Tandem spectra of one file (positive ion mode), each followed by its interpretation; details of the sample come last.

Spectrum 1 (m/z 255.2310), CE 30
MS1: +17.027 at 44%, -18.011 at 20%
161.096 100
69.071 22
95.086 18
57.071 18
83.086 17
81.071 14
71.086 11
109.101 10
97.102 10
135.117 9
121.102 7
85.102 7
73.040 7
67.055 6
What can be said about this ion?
The ion is C16H31O2+. Confidence 1.00. Observed at 16.7 min.
Peaks:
- 57.071 C4H9+
- 67.055 C5H7+
- 69.071 C5H9+
- 71.086 C5H11+
- 81.071 C6H9+
- 83.086 C6H11+
- 85.102 C6H13+
- 95.086 C7H11+
- 97.102 C7H13+
- 109.101 C8H13+
- 121.102 C9H13+
- 135.117 C10H15+

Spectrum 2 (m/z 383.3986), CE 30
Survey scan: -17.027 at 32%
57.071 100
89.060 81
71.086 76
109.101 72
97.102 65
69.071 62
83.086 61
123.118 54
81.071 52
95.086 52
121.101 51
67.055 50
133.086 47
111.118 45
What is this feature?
Low-mass fragments fit 133.086 C6H13O3+, 111.118 C8H15+, 109.101 C8H13+, 97.102 C7H13+, 95.086 C7H11+, 89.060 C4H9O2+, 83.086 C6H11+, 81.071 C6H9+, 71.086 C5H11+, 69.071 C5H9+. Formula: undetermined. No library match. Observed at 16.7 min.

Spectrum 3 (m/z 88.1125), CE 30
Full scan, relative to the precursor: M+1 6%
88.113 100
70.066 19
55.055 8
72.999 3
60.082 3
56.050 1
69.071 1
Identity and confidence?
Neutral losses: C2H4 to 60.082. Formula: undetermined. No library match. Observed at 16.7 min.

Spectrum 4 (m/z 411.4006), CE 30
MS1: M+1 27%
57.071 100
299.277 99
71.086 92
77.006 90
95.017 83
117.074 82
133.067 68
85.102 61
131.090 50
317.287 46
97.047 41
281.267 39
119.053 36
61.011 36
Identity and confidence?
Low-mass fragments fit 85.102 C6H13+, 71.086 C5H11+. Formula: undetermined. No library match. Observed at 16.7 min.

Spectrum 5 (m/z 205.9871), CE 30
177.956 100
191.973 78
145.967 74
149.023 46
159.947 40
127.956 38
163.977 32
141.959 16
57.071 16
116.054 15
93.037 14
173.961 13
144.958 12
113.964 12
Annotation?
Reads as inorganic or metal-containing ion. Confidence 0.80. Observed at 16.7 min.

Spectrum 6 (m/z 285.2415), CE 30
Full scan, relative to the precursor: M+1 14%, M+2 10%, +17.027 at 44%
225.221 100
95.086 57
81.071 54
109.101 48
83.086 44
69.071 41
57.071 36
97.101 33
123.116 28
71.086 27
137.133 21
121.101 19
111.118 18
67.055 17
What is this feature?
Likely formula C17H32O3 ([M+H]+, ion C17H33O3+). Confidence 0.96. Observed at 16.7 min.
Peaks:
- 57.071 C4H9+
- 67.055 C5H7+
- 69.071 C5H9+
- 71.086 C5H11+
- 81.071 C6H9+
- 83.086 C6H11+
- 95.086 C7H11+
- 97.101 C7H13+
- 109.101 C8H13+
- 111.118 C8H15+
- 121.101 C9H13+
- 123.116 C9H15+
- 137.133 C10H17+

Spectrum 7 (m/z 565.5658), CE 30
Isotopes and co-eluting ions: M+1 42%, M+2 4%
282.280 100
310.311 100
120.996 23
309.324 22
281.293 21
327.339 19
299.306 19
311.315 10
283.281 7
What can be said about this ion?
Likely N-[2-(hexadecanoylamino)ethyl]octadecanamide, CCCCCCCCCCCCCCCCCC(=O)NCCNC(=O)CCCCCCCCCCCCCCC or a close isomer (C36H72N2O2, [M+H]+). Class: Fatty Acyls. Confidence 0.73. Observed at 16.7 min.
Chance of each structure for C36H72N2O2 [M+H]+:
- N-[2-(hexadecanoylamino)ethyl]octadecanamide, CCCCCCCCCCCCCCCCCC(=O)NCCNC(=O)CCCCCCCCCCCCCCC: 0.73
- none of these: 0.27
Peaks:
- 282.280 C18H36NO+
- 299.306 C18H39N2O+
- 310.311 C20H40NO+

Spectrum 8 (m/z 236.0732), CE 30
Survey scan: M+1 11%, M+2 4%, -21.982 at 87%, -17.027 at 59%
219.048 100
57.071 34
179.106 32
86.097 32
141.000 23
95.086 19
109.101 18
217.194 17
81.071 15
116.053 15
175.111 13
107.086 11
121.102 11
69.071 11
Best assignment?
Best ion formula, uncertain: C12H14NO2S+. Confidence 0.79. Observed at 16.7 min.
Chance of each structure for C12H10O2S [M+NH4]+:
- Diphenylsulfone, O=S(=O)(c1ccccc1)c1ccccc1: 0.48
- none of these: 0.52
Peaks:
- 57.071 C4H9+
- 69.071 C5H9+
- 81.071 C6H9+
- 95.086 C7H11+
- 107.086 C8H11+
- 121.102 C9H13+
- 141.000 C6H5O2S+ loss of C6H9N
- 219.048 C12H11O2S+ loss of NH3

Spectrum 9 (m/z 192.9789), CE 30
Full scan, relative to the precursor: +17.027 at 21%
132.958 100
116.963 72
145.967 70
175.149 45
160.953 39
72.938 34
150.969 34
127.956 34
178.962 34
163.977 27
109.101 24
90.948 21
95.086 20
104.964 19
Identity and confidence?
Reads as inorganic or metal-containing ion. Confidence 0.80. Observed at 16.7 min.

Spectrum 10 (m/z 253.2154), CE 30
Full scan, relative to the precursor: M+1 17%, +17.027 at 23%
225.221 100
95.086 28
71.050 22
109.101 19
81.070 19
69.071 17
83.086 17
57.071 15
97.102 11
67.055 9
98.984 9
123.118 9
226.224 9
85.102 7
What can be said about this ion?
The ion is C16H29O2+. Class: Fatty Acyls. Confidence 1.00. Observed at 16.7 min.
Peaks:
- 57.071 C4H9+
- 67.055 C5H7+
- 69.071 C5H9+
- 71.050 C4H7O+
- 81.070 C6H9+
- 83.086 C6H11+
- 85.102 C6H13+
- 95.086 C7H11+
- 97.102 C7H13+
- 109.101 C8H13+
- 123.118 C9H15+

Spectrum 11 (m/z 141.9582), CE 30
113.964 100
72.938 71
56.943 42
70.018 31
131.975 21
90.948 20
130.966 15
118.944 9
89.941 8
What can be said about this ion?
Reads as inorganic or metal-containing ion. Confidence 0.80. Observed at 16.7 min.

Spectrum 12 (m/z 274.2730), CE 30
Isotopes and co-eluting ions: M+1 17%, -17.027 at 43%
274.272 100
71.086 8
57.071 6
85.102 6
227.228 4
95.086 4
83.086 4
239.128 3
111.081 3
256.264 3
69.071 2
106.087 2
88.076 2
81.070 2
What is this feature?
Neutral losses: H2O to 256.264. Low-mass fragments fit 106.087 C4H12NO2+, 88.076 C4H10NO+, 85.102 C6H13+, 71.086 C5H11+, 69.071 C5H9+. Formula: undetermined. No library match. Observed at 16.7 min.

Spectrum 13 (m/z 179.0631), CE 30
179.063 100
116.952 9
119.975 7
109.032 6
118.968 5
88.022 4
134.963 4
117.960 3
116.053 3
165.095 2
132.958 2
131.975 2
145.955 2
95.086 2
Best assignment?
Formula: undetermined. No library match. Observed at 16.7 min.

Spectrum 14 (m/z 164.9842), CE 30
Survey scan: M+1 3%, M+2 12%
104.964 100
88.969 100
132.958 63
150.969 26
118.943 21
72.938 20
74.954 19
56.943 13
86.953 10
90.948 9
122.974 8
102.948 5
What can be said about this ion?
Reads as inorganic or metal-containing ion. Confidence 0.80. Observed at 16.7 min.

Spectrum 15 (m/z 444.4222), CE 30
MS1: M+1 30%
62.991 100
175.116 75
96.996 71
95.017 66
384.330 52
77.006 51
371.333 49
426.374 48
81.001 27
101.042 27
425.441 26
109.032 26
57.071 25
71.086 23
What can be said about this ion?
Low-mass fragments fit 71.086 C5H11+. Formula: undetermined. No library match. Observed at 16.8 min.

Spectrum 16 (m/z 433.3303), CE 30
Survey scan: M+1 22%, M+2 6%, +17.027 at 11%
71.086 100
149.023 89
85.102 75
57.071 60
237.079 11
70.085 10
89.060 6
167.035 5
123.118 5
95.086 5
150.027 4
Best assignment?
Likely formula C27H44O4 ([M+H]+, ion C27H45O4+). Class: Benzene and substituted derivatives. Confidence 0.90. Observed at 16.8 min.
Chance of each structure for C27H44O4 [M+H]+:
- CC(C)CCCCCCCOC(=O)c1ccccc1C(=O)OCCCCCCC(C)C: 0.14
- 2-O-decyl 1-O-nonyl benzene-1,2-dicarboxylate, CCCCCCCCCCOC(=O)c1ccccc1C(=O)OCCCCCCCCC: 0.09
- none of these: 0.77
Peaks:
- 57.071 C4H9+
- 71.086 C5H11+
- 85.102 C6H13+
- 95.086 C7H11+
- 123.118 C9H15+
- 149.023 C8H5O3+
- 167.035 C8H7O4+

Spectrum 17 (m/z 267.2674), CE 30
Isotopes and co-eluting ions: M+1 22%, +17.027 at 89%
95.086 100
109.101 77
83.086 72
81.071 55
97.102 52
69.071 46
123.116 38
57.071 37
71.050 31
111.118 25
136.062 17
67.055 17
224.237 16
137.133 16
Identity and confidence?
A weak lead: FOH 18:2, C18H34O, [M+H]+. Confidence 0.52. Observed at 16.8 min.
Peaks:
- 57.071 C4H9+
- 67.055 C5H7+
- 69.071 C5H9+
- 71.050 C4H7O+
- 81.071 C6H9+
- 83.086 C6H11+
- 95.086 C7H11+
- 97.102 C7H13+
- 109.101 C8H13+
- 111.118 C8H15+
- 123.116 C9H15+
- 137.133 C10H17+

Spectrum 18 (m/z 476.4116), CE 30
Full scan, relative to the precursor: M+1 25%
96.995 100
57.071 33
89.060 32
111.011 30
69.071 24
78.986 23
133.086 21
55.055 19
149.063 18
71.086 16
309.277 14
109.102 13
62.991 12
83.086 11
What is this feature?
Low-mass fragments fit 133.086 C6H13O3+, 89.060 C4H9O2+, 83.086 C6H11+, 71.086 C5H11+, 69.071 C5H9+. Formula: undetermined. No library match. Observed at 16.8 min.

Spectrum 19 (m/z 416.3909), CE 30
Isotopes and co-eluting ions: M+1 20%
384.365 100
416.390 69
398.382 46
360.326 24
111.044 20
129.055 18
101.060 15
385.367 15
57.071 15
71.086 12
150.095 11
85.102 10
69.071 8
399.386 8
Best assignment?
Neutral losses: H2O to 398.382. Low-mass fragments fit 129.055 C6H9O3+, 111.044 C6H7O2+, 101.060 C5H9O2+, 85.102 C6H13+, 71.086 C5H11+, 69.071 C5H9+. Formula: undetermined. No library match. Observed at 16.8 min.

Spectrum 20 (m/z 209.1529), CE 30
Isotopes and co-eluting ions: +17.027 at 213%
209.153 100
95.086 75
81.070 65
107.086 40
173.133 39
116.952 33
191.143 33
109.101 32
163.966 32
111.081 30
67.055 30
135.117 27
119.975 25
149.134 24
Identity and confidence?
Neutral losses: H2O to 191.143, 2 H2O to 173.133, C2H4O2 to 149.134. Low-mass fragments fit 135.117 C10H15+, 111.081 C7H11O+, 109.101 C8H13+, 107.086 C8H11+, 95.086 C7H11+, 81.070 C6H9+. Formula: undetermined. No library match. Observed at 16.8 min.

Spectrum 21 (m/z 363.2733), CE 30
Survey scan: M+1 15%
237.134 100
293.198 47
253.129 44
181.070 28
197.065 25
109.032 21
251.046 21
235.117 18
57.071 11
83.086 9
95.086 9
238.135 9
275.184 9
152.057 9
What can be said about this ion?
Best ion formula, uncertain: C18H36N4NaO2+. Another ion of the same compound would help confirm this. Much of the strong signal is not assigned to this ion. Observed at 16.8 min.

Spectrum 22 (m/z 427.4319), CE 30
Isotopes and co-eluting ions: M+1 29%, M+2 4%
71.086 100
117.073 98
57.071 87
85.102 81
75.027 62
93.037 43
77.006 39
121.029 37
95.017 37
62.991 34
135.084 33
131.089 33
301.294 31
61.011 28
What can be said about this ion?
Low-mass fragments fit 85.102 C6H13+, 71.086 C5H11+. Formula: undetermined. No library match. Observed at 16.8 min.

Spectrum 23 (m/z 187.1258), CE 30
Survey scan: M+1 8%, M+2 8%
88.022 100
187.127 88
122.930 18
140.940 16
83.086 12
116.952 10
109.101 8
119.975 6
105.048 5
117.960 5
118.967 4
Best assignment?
[M+H]+ of C9H18N2S; best candidate, uncertain: 3-cyclohexyl-1,1-dimethylthiourea, CN(C)C(=S)NC1CCCCC1. Confidence 0.62. Observed at 16.8 min.
Chance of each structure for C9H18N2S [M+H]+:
- 3-cyclohexyl-1,1-dimethylthiourea, CN(C)C(=S)NC1CCCCC1: 0.62
- none of these: 0.38
Peaks:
- 83.086 C6H11+
- 88.022 C3H6NS+ loss of C6H13N
- 105.048 C3H9N2S+ loss of C6H10
- 109.101 C8H13+ loss of CH6N2S
- 187.127 precursor

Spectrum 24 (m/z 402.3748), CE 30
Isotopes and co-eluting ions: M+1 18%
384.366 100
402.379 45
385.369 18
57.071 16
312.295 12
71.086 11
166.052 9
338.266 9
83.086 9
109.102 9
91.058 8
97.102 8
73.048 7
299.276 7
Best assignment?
Neutral losses: H2O to 384.366. Low-mass fragments fit 97.102 C7H13+, 83.086 C6H11+, 71.086 C5H11+. Formula: undetermined. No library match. Observed at 16.8 min.

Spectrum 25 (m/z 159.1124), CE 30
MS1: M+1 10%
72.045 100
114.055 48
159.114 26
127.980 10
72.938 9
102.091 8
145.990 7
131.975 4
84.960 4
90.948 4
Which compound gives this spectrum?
[M+H]+ of C7H14N2O2; best candidate, uncertain: N,N-dimethylmorpholine-4-carboxamide, CN(C)C(=O)N1CCOCC1. Confidence 0.55. Observed at 16.8 min.
Chance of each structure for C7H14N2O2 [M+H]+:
- N,N-dimethylmorpholine-4-carboxamide, CN(C)C(=O)N1CCOCC1: 0.55
- none of these: 0.45
Peaks:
- 72.045 C3H6NO+ loss of C4H9NO
- 102.091 C5H12NO+ loss of C2H3NO
- 114.055 C5H8NO2+ loss of C2H7N
- 159.114 precursor

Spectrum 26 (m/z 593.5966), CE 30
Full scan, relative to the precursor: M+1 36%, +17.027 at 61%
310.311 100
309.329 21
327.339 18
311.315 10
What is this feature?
Likely CCCCCCCCCCCCCCCCCC(=O)NCCNC(=O)CCCCCCCCCCCCCCCCC or a close isomer (C38H76N2O2, [M+H]+). Class: Fatty Acyls. Confidence 0.75. Observed at 16.8 min.
Chance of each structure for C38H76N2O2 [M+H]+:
- CCCCCCCCCCCCCCCCCC(=O)NCCNC(=O)CCCCCCCCCCCCCCCCC: 0.75
- none of these: 0.25
Peaks:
- 310.311 C20H40NO+

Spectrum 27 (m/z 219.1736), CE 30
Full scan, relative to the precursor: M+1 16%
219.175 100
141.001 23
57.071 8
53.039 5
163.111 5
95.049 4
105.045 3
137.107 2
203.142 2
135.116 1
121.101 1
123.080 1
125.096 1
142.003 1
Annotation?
Best ion formula, uncertain: C15H23O+. Observed at 16.8 min.

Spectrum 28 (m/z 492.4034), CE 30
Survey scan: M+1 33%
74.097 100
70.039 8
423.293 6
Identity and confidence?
Best ion formula, uncertain: C30H54NO4+. Confidence 0.82. Observed at 16.8 min.

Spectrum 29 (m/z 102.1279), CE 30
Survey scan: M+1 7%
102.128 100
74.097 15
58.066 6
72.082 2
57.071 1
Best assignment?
Likely Triethylamine, CCN(CC)CC (C6H15N, [M+H]+). Class: Organonitrogen compounds. Confidence 0.78. Observed at 16.8 min.
Chance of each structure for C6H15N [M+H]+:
- Triethylamine, CCN(CC)CC: 0.78
- none of these: 0.22
Peaks:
- 57.071 C4H9+ loss of C2H7N
- 58.066 C3H8N+ loss of C3H8
- 72.082 C4H10N+ loss of C2H6
- 74.097 C4H12N+ loss of C2H4
- 102.128 precursor

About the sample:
Organism: Homo sapiens
Instrument: Agilent 6545 QTOF
Extract: 80% methanol
Material: breast cancer cells
Strain: MDA-MB-231
Genotype: KDM2B knockdown (shKDM2B)
Run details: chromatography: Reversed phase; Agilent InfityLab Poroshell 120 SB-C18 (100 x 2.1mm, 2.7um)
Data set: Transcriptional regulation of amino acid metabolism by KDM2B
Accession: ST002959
